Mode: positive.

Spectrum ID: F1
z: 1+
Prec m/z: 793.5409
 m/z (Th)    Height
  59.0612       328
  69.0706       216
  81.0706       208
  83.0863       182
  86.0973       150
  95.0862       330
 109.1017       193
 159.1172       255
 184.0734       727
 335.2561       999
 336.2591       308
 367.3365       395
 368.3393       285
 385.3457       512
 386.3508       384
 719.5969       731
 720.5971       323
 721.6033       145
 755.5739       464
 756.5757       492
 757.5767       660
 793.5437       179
Fragments with one fitting formula: 109.1017 C8H13+, 95.0862 C7H11+, 81.0706 C6H9+, 69.0706 C5H9+, 59.0612 C2H7N2+. Retention time: 903 s.

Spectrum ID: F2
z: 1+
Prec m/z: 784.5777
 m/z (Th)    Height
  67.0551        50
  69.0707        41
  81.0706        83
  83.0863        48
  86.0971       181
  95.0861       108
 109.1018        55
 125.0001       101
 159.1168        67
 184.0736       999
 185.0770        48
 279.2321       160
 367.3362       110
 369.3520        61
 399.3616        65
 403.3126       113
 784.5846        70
Tentatively the lipid PC 36:3 (C44H82NO8P, [M+H]+). Retention time: 904 s.

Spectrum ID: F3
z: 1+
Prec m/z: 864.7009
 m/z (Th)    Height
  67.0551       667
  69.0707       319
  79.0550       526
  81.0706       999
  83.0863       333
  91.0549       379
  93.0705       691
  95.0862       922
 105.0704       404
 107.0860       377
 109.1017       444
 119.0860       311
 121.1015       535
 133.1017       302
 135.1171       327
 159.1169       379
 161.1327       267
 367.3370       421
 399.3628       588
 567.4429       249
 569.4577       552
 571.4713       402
Tentative composition C55H94NO6+. This scan alone may not settle the call. Retention time: 903 s.

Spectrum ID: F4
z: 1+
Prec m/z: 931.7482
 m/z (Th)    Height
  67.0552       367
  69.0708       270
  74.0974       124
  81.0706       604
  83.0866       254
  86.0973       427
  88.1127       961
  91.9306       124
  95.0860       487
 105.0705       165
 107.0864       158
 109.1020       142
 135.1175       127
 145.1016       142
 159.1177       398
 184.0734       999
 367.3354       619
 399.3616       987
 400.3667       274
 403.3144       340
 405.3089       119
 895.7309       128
Mass differences fit 2 H2O to 895.7309. Fragments with one fitting formula: 159.1177 C12H15+, 95.0860 C7H11+, 88.1127 C5H14N+, 86.0973 C5H12N+, 81.0706 C6H9+. Retention time: 905 s.

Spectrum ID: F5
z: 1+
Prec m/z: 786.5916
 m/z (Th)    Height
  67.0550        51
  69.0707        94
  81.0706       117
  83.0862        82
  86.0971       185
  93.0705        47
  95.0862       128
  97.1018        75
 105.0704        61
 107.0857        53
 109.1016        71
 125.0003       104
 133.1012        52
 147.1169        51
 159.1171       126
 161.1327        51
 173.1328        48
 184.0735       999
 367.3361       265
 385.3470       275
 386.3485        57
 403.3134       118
Fragments with one fitting formula: 95.0862 C7H11+, 86.0971 C5H12N+, 83.0862 C6H11+, 81.0706 C6H9+, 69.0707 C5H9+. Retention time: 905 s.

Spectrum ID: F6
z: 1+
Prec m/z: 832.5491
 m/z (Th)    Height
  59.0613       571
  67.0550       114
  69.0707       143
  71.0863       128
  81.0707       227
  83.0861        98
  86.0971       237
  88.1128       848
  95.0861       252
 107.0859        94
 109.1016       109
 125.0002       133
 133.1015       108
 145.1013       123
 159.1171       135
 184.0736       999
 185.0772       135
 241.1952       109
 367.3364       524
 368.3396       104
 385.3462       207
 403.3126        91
Fragments with one fitting formula: 95.0861 C7H11+, 88.1128 C5H14N+, 86.0971 C5H12N+, 81.0707 C6H9+, 59.0613 C2H7N2+. Retention time: 904 s.

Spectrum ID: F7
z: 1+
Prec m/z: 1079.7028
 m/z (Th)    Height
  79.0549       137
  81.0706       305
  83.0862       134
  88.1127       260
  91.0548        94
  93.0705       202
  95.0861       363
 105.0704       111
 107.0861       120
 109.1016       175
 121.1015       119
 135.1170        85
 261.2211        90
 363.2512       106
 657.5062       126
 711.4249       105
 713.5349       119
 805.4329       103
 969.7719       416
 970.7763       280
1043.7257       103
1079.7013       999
Mass differences fit HCl to 1043.7257. Fragments with one fitting formula: 109.1016 C8H13+, 95.0861 C7H11+, 93.0705 C7H9+, 88.1127 C5H14N+, 81.0706 C6H9+. Retention time: 904 s.

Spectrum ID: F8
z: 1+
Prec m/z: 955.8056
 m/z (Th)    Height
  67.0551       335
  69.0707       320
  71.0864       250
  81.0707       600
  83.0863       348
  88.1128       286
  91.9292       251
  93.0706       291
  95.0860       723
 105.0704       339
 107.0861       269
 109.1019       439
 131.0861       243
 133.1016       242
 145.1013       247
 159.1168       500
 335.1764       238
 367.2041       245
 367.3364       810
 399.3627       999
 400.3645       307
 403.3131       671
Tentative composition C59H107N2O7+. Another ion of the same compound would help confirm this. Retention time: 903 s.

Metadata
Sample origin: Homo sapiens
Mass spectrometer: Q-Exactive
Preparation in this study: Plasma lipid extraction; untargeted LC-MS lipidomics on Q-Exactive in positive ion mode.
Material: plasma
Clinical group: early-stage lung cancer
Method: positive mode LC-MS, Q-Exactive
Dataset: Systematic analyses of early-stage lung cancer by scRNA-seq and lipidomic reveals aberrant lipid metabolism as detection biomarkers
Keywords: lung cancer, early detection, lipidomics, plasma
